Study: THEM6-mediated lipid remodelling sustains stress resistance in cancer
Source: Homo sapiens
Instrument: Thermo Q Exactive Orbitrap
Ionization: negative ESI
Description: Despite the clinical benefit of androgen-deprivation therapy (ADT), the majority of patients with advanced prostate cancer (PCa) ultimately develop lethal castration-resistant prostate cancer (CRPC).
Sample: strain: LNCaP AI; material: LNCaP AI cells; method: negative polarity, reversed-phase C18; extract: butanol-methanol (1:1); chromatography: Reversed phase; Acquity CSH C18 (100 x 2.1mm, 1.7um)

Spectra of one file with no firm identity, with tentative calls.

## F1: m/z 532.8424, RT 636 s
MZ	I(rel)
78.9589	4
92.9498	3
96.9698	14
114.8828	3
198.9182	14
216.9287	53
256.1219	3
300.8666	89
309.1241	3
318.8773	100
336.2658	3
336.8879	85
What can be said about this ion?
Reads as inorganic or metal-containing ion.

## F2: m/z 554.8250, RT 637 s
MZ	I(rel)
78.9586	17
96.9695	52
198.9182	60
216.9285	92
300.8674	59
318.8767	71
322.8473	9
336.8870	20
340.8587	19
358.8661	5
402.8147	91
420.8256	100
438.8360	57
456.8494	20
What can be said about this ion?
Reads as inorganic or metal-containing ion.

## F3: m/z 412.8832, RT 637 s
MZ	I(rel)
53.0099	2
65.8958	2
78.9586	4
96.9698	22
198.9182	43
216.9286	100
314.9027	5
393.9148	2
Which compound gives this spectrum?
Reads as inorganic or metal-containing ion.

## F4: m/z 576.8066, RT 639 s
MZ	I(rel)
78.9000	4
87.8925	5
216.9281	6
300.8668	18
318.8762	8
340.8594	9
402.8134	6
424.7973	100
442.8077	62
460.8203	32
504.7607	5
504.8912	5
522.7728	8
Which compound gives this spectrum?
Reads as inorganic or metal-containing ion.

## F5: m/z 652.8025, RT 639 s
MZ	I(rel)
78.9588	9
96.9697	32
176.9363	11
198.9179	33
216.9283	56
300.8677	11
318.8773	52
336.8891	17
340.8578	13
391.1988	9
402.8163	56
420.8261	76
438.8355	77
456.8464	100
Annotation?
Reads as inorganic or metal-containing ion.

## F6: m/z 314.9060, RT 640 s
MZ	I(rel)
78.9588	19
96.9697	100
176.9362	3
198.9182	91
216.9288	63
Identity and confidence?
Reads as inorganic or metal-containing ion.

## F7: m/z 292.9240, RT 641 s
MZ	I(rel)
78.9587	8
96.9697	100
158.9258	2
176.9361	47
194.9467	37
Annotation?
Reads as inorganic or metal-containing ion.

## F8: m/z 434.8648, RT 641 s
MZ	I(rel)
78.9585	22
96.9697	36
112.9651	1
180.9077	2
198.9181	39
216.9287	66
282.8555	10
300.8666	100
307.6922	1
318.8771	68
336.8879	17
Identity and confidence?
Reads as inorganic or metal-containing ion.

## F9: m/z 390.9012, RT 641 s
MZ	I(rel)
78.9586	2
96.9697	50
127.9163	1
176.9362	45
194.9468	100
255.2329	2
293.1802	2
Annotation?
Reads as inorganic or metal-containing ion.

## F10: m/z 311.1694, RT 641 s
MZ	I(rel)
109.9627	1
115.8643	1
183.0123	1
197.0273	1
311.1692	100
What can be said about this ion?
[M-H]- of C17H28O3S; a weak lead is C11-LAS, CCCCCCC(CCCC)c1ccc(S(=O)(=O)O)cc1 or something close to it. Class: Benzene and substituted derivatives.
Ranked candidates for C17H28O3S [M-H]-: C11-LAS, CCCCCCC(CCCC)c1ccc(S(=O)(=O)O)cc1, p=0.35; 4-undecylbenzenesulfonic acid, CCCCCCCCCCCc1ccc(S(=O)(=O)O)cc1, p=0.14; 4-undecan-2-ylbenzenesulfonic acid, CCCCCCCCCC(C)c1ccc(S(=O)(=O)O)cc1, p=0.04; 4-undecan-3-ylbenzenesulfonic acid, CCCCCCCCC(CC)c1ccc(S(=O)(=O)O)cc1, p=0.04; none of these, p=0.43
Peak formulas, by exact mass: m/z 183.0123 C8H7O3S-; m/z 197.0273 C9H9O3S-; m/z 311.1692 C17H27O3S- (precursor)

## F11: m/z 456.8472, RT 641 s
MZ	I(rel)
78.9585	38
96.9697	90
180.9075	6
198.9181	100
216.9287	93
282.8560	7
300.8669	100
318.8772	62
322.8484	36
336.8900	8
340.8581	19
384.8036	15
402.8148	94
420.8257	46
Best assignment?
Reads as inorganic or metal-containing ion.

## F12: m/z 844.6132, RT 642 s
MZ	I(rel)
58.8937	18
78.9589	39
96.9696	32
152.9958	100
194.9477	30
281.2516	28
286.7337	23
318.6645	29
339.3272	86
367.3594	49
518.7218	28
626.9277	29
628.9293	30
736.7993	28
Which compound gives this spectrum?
Ion C46H87NO10P-, likely [M-H]- of C46H88NO10P; structure open. Class: Glycerophospholipids. A better scan would help confirm this.
Peak formulas, by exact mass: m/z 78.9589 O3P-; m/z 96.9696 H2O4P-; m/z 152.9958 C3H6O5P-; m/z 339.3272 C22H43O2-; m/z 367.3594 C24H47O2-

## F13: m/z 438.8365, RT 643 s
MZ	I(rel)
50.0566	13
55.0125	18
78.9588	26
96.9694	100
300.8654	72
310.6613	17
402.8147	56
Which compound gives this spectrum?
Reads as inorganic or metal-containing ion.

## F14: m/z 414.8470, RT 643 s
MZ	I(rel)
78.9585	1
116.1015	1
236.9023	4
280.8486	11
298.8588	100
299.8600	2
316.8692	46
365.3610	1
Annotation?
Reads as inorganic or metal-containing ion.

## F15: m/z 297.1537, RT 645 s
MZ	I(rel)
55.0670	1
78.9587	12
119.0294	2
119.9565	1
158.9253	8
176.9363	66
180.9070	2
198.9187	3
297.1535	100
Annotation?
Reads as inorganic or metal-containing ion.

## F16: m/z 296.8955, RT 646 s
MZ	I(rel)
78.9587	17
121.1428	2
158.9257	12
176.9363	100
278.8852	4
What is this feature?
Reads as inorganic or metal-containing ion.

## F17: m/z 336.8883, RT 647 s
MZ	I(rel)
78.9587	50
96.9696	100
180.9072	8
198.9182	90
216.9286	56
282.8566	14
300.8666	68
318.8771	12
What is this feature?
Reads as inorganic or metal-containing ion.

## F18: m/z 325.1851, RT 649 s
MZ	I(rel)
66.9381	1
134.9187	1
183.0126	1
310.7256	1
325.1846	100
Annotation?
Ion formula probably C18H29O3S-.

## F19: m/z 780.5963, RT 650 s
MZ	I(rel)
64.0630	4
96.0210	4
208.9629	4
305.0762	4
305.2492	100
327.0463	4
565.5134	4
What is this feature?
A weak lead: PE O-40:4, C45H84NO7P, [M-H]-.
Peak formulas, by exact mass: m/z 305.2492 C20H33O2-

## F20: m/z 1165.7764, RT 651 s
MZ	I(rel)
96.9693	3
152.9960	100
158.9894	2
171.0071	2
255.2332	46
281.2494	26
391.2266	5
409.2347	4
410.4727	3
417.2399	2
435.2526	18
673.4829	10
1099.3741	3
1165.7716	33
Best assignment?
Ion C61H115O16P2-, likely [M-H]- of C61H116O16P2; structure open. Class: Glycerophospholipids.
Ranked candidates for C61H116O16P2 [M-H]-: CCCCCCCCC=CCCCCCCCC(=O)OCC(O)COP(=O)(O)OCC(O)COP(=O)(O)OCC(COC(=O)CCCCCCCCCCCCCCC)OC(=O)CCCCCCCC=CCCCCCCCC, p=0.08; CCCCCCCCC=CCCCCCCCC(=O)OCC(O)COP(=O)(O)OCC(O)COP(=O)(O)OCC(COC(=O)CCCCCCCC=CCCCCCCCC)OC(=O)CCCCCCCCCCCCCCC, p=0.05; none of these, p=0.87
Peak formulas, by exact mass: m/z 152.9960 C3H6O5P-; m/z 255.2332 C16H31O2-; m/z 281.2494 C18H33O2-; m/z 673.4829 C37H70O8P-; m/z 1165.7716 C61H115O16P2- (precursor)

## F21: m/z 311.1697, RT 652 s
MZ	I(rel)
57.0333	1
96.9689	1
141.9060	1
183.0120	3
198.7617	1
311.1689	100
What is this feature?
[M-H]- of C17H28O3S; probably C11-LAS, CCCCCCC(CCCC)c1ccc(S(=O)(=O)O)cc1 or a near isomer.
Ranked candidates for C17H28O3S [M-H]-: C11-LAS, CCCCCCC(CCCC)c1ccc(S(=O)(=O)O)cc1, p=0.35; 4-undecan-3-ylbenzenesulfonic acid, CCCCCCCCC(CC)c1ccc(S(=O)(=O)O)cc1, p=0.15; 4-undecylbenzenesulfonic acid, CCCCCCCCCCCc1ccc(S(=O)(=O)O)cc1, p=0.07; 4-undecan-2-ylbenzenesulfonic acid, CCCCCCCCCC(C)c1ccc(S(=O)(=O)O)cc1, p=0.03; none of these, p=0.40
Peak formulas, by exact mass: m/z 183.0120 C8H7O3S-; m/z 311.1689 C17H27O3S- (precursor)

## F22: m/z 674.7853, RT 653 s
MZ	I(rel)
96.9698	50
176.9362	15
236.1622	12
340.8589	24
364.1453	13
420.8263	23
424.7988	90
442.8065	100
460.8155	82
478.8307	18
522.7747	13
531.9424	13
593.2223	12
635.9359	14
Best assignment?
Reads as inorganic or metal-containing ion.

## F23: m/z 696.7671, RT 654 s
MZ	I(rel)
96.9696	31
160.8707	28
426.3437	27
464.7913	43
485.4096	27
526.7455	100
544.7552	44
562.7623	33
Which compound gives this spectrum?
Reads as inorganic or metal-containing ion.

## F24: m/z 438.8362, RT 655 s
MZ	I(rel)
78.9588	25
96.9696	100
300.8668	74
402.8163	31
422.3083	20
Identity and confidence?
Reads as inorganic or metal-containing ion.

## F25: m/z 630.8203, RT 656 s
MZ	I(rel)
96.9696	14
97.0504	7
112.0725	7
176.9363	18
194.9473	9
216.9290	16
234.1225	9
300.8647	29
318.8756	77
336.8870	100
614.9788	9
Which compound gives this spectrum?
Reads as inorganic or metal-containing ion.

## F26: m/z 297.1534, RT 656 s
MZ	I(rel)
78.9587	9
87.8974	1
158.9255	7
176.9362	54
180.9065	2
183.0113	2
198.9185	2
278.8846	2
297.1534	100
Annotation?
Reads as inorganic or metal-containing ion.

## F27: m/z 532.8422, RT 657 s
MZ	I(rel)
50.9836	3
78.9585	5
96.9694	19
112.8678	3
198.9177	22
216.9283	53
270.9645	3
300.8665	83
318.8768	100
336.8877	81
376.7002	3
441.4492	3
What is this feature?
Reads as inorganic or metal-containing ion.

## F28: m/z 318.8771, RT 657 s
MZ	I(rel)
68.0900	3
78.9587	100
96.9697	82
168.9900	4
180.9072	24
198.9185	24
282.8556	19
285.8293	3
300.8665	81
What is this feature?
Reads as inorganic or metal-containing ion.

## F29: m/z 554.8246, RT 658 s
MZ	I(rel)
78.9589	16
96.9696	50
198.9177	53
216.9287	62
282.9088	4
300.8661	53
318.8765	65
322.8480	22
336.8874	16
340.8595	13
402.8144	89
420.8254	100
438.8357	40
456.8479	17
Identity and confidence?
Reads as inorganic or metal-containing ion.
